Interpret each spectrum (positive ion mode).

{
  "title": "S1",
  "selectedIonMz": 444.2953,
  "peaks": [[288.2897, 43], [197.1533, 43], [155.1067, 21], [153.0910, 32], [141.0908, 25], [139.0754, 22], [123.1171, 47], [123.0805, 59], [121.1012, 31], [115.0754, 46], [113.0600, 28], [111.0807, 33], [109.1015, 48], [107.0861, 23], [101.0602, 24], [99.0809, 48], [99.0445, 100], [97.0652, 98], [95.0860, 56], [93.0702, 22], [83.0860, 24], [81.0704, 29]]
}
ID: Best ion formula, uncertain: C23H42NO7+. Estimated probability 0.82. Eluted at 606 s.
Annotated peaks: 81.0704: C6H9+; 83.0860: C6H11+; 93.0702: C7H9+; 95.0860: C7H11+; 97.0652: C6H9O+; 99.0445: C5H7O2+; 99.0809: C6H11O+; 101.0602: C5H9O2+; 107.0861: C8H11+; 109.1015: C8H13+; 111.0807: C7H11O+; 113.0600: C6H9O2+; 115.0754: C6H11O2+; 123.1171: C9H15+; 141.0908: C8H13O2+; 153.0910: C9H13O2+; 155.1067: C9H15O2+; 197.1533: C12H21O2+; 288.2897: C17H38NO2+

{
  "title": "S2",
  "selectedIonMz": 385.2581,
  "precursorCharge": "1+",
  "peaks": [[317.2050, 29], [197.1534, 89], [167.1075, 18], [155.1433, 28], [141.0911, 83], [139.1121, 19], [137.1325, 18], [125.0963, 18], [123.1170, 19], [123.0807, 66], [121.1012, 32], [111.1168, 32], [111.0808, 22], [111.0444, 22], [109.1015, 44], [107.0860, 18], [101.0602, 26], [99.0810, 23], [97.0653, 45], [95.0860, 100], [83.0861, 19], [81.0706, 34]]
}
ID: Best ion formula, uncertain: C21H37O6+. This ion alone may not settle the call. Estimated probability 0.89. Eluted at 606 s.
Annotated peaks: 81.0706: C6H9+; 83.0861: C6H11+; 95.0860: C7H11+; 97.0653: C6H9O+; 99.0810: C6H11O+; 101.0602: C5H9O2+; 107.0860: C8H11+; 109.1015: C8H13+; 111.0444: C6H7O2+; 111.0808: C7H11O+; 111.1168: C8H15+; 123.1170: C9H15+; 125.0963: C8H13O+; 137.1325: C10H17+; 139.1121: C9H15O+; 141.0911: C8H13O2+; 155.1433: C10H19O+; 167.1075: C10H15O2+; 197.1534: C12H21O2+

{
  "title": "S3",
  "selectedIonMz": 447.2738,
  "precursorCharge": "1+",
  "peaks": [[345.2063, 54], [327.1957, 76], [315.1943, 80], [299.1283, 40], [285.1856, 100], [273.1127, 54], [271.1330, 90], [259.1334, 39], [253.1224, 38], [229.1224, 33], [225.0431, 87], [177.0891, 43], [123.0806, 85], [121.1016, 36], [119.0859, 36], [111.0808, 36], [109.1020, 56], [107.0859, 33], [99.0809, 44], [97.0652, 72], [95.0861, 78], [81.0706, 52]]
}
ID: Best ion formula, uncertain: C26H39O6+. Estimated probability 0.85. Eluted at 607 s.
Possible structures for C26H38O6 [M+H]+ (probability): Hydrocortisone valerate, CCCCC(=O)OC1(C(=O)CO)CCC2C3CCC4=CC(=O)CCC4(C)C3C(O)CC21C (0.16); CC(O)CC(=O)OC1(C(=O)CO)CCC2C3CC(C)C4=CC(=O)CCC4(C)C3CCC21C (0.06); CC(C)C(=O)OCC(=O)C1(O)CCC2C3CC(C)C4=CC(=O)CCC4(C)C3C(O)CC21C (0.05); CCOC1(CC)OCC(=O)C2(CCC3C4CCC5=CC(=O)CCC5(C)C4C(O)CC32C)O1 (0.03); other (0.70)
Annotated peaks: 81.0706: C6H9+; 95.0861: C7H11+; 97.0652: C6H9O+; 99.0809: C6H11O+; 107.0859: C8H11+; 109.1020: C8H13+; 111.0808: C7H11O+; 119.0859: C9H11+; 229.1224: C15H17O2+; 259.1334: C16H19O3+; 271.1330: C17H19O3+; 273.1127: C16H17O4+; 285.1856: C19H25O2+; 327.1957: C21H27O3+; 345.2063: C21H29O4+

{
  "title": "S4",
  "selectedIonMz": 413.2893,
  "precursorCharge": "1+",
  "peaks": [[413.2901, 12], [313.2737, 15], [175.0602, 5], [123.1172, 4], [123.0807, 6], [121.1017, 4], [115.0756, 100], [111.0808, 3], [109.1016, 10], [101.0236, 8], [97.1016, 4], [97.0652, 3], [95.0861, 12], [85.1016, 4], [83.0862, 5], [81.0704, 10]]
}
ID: Best ion formula, uncertain: C23H41O6+. Estimated probability 0.78. Eluted at 611 s.
Annotated peaks: 81.0704: C6H9+; 83.0862: C6H11+; 85.1016: C6H13+; 95.0861: C7H11+; 97.1016: C7H13+; 101.0236: C4H5O3+; 109.1016: C8H13+; 115.0756: C6H11O2+; 123.1172: C9H15+; 175.0602: C7H11O5+; 313.2737: C19H37O3+; 413.2901: C23H41O6+ (precursor)

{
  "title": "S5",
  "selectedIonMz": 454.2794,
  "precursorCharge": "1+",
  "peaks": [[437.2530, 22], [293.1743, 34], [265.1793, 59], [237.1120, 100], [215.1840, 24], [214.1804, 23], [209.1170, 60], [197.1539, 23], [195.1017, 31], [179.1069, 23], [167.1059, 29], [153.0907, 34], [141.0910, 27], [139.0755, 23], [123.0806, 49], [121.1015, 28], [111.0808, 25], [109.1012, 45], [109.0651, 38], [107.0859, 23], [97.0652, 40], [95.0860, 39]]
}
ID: Best ion formula, uncertain: C24H40NO7+. Estimated probability 0.77. Eluted at 613 s.
Annotated peaks: 95.0860: C7H11+; 97.0652: C6H9O+; 107.0859: C8H11+; 109.0651: C7H9O+; 109.1012: C8H13+; 111.0808: C7H11O+; 141.0910: C8H13O2+; 153.0907: C9H13O2+; 179.1069: C11H15O2+; 195.1017: C11H15O3+; 197.1539: C12H21O2+; 209.1170: C12H17O3+; 214.1804: C12H24NO2+; 237.1120: C13H17O4+; 293.1743: C17H25O4+; 437.2530: C24H37O7+

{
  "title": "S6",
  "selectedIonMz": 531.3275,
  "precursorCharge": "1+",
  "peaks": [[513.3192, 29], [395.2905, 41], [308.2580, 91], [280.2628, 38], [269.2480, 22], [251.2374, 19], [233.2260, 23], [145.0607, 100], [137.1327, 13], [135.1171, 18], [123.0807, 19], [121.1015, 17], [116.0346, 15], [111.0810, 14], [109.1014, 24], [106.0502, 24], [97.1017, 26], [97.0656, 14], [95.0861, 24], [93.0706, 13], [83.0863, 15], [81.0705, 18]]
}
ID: Best ion formula, uncertain: C26H47N2O9+. Estimated probability 0.57. Eluted at 615 s.
Annotated peaks: 81.0705: C6H9+; 83.0863: C6H11+; 93.0706: C7H9+; 95.0861: C7H11+; 97.0656: C6H9O+; 97.1017: C7H13+; 106.0502: C3H8NO3+; 109.1014: C8H13+; 111.0810: C7H11O+; 116.0346: C4H6NO3+; 135.1171: C10H15+; 137.1327: C10H17+; 145.0607: C5H9N2O3+; 233.2260: C17H29+; 251.2374: C17H31O+; 269.2480: C17H33O2+; 308.2580: C19H34NO2+; 395.2905: C22H39N2O4+; 513.3192: C26H45N2O8+

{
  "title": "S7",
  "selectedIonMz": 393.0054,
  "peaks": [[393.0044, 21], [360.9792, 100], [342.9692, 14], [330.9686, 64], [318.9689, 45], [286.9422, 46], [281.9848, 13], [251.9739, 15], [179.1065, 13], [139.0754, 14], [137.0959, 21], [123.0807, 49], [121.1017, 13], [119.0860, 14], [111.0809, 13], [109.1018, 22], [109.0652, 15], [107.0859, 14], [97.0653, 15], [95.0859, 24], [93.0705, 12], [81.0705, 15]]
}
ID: Tentative formulas, best first: C12H13N2O9S2+ 0.42. Losses from the precursor: CH4O to 360.9792. Low-mass fragments fit 119.0860 C9H11+, 111.0809 C7H11O+, 109.1018 C8H13+, 109.0652 C7H9O+, 107.0859 C8H11+, 97.0653 C6H9O+, 95.0859 C7H11+, 93.0705 C7H9+, 81.0705 C6H9+. Eluted at 615 s.

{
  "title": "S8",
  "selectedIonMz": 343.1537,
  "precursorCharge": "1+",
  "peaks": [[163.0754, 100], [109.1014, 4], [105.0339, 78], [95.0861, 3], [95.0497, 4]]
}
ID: [M+H]+ of C20H22O5; best candidate, uncertain: Di(propylene glycol) dibenzoate, CC(COCC(C)OC(=O)c1ccccc1)OC(=O)c1ccccc1. Estimated probability 0.67. Eluted at 624 s.
Possible structures for C20H22O5 [M+H]+ (probability): Di(propylene glycol) dibenzoate, CC(COCC(C)OC(=O)c1ccccc1)OC(=O)c1ccccc1 (0.67); 2-(2-benzoyloxypropoxy)propyl benzoate, CC(COC(=O)c1ccccc1)OCC(C)OC(=O)c1ccccc1 (0.09); 3-(3-benzoyloxypropoxy)propyl benzoate, O=C(OCCCOCCCOC(=O)c1ccccc1)c1ccccc1 (0.08); 2-(1-benzoyloxypropan-2-yloxy)propyl benzoate, CC(COC(=O)c1ccccc1)OC(C)COC(=O)c1ccccc1 (0.08); other (0.08)
Annotated peaks: 105.0339: C7H5O+; 163.0754: C10H11O2+

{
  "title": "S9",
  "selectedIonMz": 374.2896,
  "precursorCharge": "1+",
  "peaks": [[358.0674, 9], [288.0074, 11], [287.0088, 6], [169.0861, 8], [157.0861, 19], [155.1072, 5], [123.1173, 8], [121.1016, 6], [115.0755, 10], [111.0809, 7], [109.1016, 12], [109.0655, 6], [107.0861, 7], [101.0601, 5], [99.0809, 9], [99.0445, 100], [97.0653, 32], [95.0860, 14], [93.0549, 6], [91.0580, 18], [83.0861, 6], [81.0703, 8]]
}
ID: C20H40NO5+; most likely C20H36O5 as [M+NH4]+. No structure assigned. Estimated probability 0.71. Eluted at 625 s.
Possible structures for C20H36O5 [M+NH4]+ (probability): CCC1OC(=O)C(C)C(O)C(C)C(O)C(C)CCC(=O)C(C)CC1C (0.15); CCC1OC(=O)C(C)C(O)C(C)C(O)C(C)CC(C)C(=O)CCC1C (0.11); CCC1OC(=O)C(C)C(O)C(C)CC(C)CCC(=O)C(C)C(O)C1C (0.08); CCC1OC(=O)C(C)C(O)C(C)CC(C)CC(C)C(=O)CC(O)C1C (0.07); other (0.59)
Annotated peaks: 81.0703: C6H9+; 83.0861: C6H11+; 93.0549: C3H9O3+; 95.0860: C7H11+; 97.0653: C6H9O+; 99.0445: C5H7O2+; 99.0809: C6H11O+; 101.0601: C5H9O2+; 107.0861: C8H11+; 109.0655: C7H9O+; 109.1016: C8H13+; 111.0809: C7H11O+; 115.0755: C6H11O2+; 123.1173: C9H15+; 155.1072: C9H15O2+; 157.0861: C8H13O3+; 169.0861: C9H13O3+

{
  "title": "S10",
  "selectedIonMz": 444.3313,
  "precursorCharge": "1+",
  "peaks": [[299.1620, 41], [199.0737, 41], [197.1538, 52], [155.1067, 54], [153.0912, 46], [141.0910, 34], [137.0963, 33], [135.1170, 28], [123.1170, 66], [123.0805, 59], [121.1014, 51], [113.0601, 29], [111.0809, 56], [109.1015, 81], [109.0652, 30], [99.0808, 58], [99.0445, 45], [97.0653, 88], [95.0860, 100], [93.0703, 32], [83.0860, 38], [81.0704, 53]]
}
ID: C24H46NO6+; most likely C24H42O6 as [M+NH4]+. No structure assigned. Estimated probability 0.90. Eluted at 626 s.
Annotated peaks: 81.0704: C6H9+; 83.0860: C6H11+; 93.0703: C7H9+; 95.0860: C7H11+; 97.0653: C6H9O+; 99.0445: C5H7O2+; 99.0808: C6H11O+; 109.0652: C7H9O+; 109.1015: C8H13+; 111.0809: C7H11O+; 113.0601: C6H9O2+; 123.1170: C9H15+; 135.1170: C10H15+; 141.0910: C8H13O2+; 153.0912: C9H13O2+; 155.1067: C9H15O2+; 197.1538: C12H21O2+

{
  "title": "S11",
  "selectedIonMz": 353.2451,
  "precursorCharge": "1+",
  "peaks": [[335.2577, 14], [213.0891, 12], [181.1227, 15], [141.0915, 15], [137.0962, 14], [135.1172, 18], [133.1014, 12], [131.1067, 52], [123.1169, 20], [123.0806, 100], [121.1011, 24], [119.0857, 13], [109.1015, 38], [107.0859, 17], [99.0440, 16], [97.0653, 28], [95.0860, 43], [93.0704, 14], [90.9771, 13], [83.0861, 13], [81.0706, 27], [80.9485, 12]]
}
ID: Tentative formulas, best first: C17H38O5P+ 0.13. Low-mass fragments fit 141.0915 C8H13O2+, 135.1172 C10H15+, 133.1014 C10H13+, 123.1169 C9H15+, 119.0857 C9H11+, 109.1015 C8H13+, 107.0859 C8H11+, 97.0653 C6H9O+, 95.0860 C7H11+, 93.0704 C7H9+, 83.0861 C6H11+, 81.0706 C6H9+. Eluted at 634 s.

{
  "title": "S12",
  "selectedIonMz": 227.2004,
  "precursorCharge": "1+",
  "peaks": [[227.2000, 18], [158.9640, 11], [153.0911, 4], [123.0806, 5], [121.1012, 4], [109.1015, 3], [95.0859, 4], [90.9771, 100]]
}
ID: Best ion formula, uncertain: C14H27O2+. Much of the strong signal is not assigned to this ion. Eluted at 634 s.

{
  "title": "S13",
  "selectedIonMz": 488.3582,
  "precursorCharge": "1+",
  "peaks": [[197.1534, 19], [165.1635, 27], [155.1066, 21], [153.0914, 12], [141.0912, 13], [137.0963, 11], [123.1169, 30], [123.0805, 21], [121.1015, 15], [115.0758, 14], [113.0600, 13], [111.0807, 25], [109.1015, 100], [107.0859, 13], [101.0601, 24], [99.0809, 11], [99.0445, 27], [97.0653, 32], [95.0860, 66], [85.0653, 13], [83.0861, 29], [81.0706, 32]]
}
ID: Best ion formula, uncertain: C26H50NO7+. Estimated probability 0.75. Eluted at 641 s.
Annotated peaks: 81.0706: C6H9+; 83.0861: C6H11+; 85.0653: C5H9O+; 95.0860: C7H11+; 97.0653: C6H9O+; 99.0445: C5H7O2+; 99.0809: C6H11O+; 101.0601: C5H9O2+; 107.0859: C8H11+; 109.1015: C8H13+; 111.0807: C7H11O+; 113.0600: C6H9O2+; 115.0758: C6H11O2+; 123.1169: C9H15+; 141.0912: C8H13O2+; 153.0914: C9H13O2+; 155.1066: C9H15O2+; 165.1635: C12H21+; 197.1534: C12H21O2+

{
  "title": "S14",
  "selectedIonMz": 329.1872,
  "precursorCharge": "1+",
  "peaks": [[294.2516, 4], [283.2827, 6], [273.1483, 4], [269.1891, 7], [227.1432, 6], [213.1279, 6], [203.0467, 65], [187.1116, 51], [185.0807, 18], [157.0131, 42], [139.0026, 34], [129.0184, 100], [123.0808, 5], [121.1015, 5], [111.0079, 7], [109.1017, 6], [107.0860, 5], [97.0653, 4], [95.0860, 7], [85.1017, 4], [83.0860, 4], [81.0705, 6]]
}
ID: Best ion formula, uncertain: C17H30O4P+. Eluted at 642 s.

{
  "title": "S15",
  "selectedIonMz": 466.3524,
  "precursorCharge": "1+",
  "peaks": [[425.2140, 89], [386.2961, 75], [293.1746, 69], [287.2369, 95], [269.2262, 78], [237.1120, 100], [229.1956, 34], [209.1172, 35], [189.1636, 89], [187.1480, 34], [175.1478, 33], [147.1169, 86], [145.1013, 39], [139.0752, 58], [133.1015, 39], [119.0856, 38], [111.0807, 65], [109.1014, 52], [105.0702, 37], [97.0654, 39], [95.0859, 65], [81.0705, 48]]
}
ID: C27H48NO5+; most likely C27H44O5 as [M+NH4]+. No structure assigned. Estimated probability 0.87. Eluted at 643 s.
Annotated peaks: 81.0705: C6H9+; 95.0859: C7H11+; 97.0654: C6H9O+; 105.0702: C8H9+; 109.1014: C8H13+; 111.0807: C7H11O+; 119.0856: C9H11+; 133.1015: C10H13+; 145.1013: C11H13+; 147.1169: C11H15+; 175.1478: C13H19+; 187.1480: C14H19+; 189.1636: C14H21+; 209.1172: C12H17O3+; 229.1956: C17H25+; 237.1120: C13H17O4+; 287.2369: C20H31O+; 293.1746: C17H25O4+

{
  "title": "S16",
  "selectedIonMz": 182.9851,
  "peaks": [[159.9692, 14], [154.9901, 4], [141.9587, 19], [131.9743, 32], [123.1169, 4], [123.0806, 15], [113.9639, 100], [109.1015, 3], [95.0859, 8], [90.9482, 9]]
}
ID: Not annotated. Eluted at 644 s.

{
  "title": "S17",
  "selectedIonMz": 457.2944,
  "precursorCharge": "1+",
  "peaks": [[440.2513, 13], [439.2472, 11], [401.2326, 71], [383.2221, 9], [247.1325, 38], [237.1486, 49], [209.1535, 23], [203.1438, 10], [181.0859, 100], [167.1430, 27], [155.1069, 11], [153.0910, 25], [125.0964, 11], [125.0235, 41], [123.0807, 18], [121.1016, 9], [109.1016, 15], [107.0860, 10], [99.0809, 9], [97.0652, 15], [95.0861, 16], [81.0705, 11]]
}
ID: Tentative formulas, best first: C28H41O5+ 0.85. Under C28H41O5+: peaks explained: 401.2326 C24H33O5+, 383.2221 C24H31O4+, 247.1325 C15H19O3+, 237.1486 C14H21O3+, 209.1535 C13H21O2+, 203.1438 C14H19O+, 181.0859 C10H13O3+, 167.1430 C11H19O+, 155.1069 C9H15O2+, 153.0910 C9H13O2+, 125.0964 C8H13O+, 125.0235 C6H5O3+, 109.1016 C8H13+, 107.0860 C8H11+, 99.0809 C6H11O+, 97.0652 C6H9O+, 95.0861 C7H11+, 81.0705 C6H9+. Losses from the precursor: C4H8 to 401.2326. Eluted at 647 s.

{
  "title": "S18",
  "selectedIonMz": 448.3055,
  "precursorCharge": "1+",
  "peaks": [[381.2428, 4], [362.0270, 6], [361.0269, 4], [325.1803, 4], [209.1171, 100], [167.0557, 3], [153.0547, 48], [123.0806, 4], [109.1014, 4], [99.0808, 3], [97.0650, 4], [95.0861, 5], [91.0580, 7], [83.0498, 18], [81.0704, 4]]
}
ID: Best ion formula, uncertain: C26H42NO5+. Estimated probability 0.57. Eluted at 647 s.
Annotated peaks: 83.0498: C5H7O+; 95.0861: C7H11+; 109.1014: C8H13+; 153.0547: C8H9O3+; 209.1171: C12H17O3+

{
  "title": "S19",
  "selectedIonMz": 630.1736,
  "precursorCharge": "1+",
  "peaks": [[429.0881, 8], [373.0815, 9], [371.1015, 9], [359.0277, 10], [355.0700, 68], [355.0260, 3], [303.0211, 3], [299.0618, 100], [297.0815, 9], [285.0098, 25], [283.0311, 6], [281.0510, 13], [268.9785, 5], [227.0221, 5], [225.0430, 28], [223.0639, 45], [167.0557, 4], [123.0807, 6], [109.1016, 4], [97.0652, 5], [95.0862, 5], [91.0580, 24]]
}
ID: Low-mass fragments fit 97.0652 C6H9O+, 95.0862 C7H11+. Eluted at 655 s.

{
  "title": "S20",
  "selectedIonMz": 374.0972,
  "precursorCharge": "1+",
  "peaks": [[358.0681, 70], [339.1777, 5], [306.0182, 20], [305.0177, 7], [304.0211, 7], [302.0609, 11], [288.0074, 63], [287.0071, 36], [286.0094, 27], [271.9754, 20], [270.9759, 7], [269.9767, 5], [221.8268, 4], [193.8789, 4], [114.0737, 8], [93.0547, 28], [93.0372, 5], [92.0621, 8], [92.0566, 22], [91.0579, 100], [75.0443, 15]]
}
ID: Low-mass fragments fit 93.0547 C3H9O3+, 75.0443 C3H7O2+. Eluted at 667 s.

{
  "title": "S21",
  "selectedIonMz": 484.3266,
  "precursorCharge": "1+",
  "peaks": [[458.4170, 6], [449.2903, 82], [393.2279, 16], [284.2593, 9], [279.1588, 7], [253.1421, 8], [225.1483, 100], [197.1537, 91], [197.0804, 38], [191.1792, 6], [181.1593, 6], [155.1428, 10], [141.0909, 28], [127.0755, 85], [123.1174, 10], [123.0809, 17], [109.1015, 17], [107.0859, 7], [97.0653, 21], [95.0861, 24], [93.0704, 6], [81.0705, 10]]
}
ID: Best ion formula, uncertain: C26H46NO7+. Estimated probability 0.79. Eluted at 669 s.
Annotated peaks: 81.0705: C6H9+; 93.0704: C7H9+; 95.0861: C7H11+; 97.0653: C6H9O+; 107.0859: C8H11+; 109.1015: C8H13+; 123.1174: C9H15+; 127.0755: C7H11O2+; 141.0909: C8H13O2+; 155.1428: C10H19O+; 181.1593: C12H21O+; 191.1792: C14H23+; 197.1537: C12H21O2+; 225.1483: C13H21O3+; 279.1588: C16H23O4+; 284.2593: C17H34NO2+; 449.2903: C26H41O6+

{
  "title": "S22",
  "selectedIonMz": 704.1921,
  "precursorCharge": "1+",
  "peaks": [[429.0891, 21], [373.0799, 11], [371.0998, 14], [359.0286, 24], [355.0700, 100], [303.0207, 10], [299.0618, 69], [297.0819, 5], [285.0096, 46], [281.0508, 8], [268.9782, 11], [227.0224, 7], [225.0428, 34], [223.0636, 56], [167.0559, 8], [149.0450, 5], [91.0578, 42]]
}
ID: Likely siloxane background ion. Estimated probability 0.95. Eluted at 670 s.

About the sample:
MS platform: Q Exactive
Run details: method: IODA acquisition, positive mode; run type: blank
Study: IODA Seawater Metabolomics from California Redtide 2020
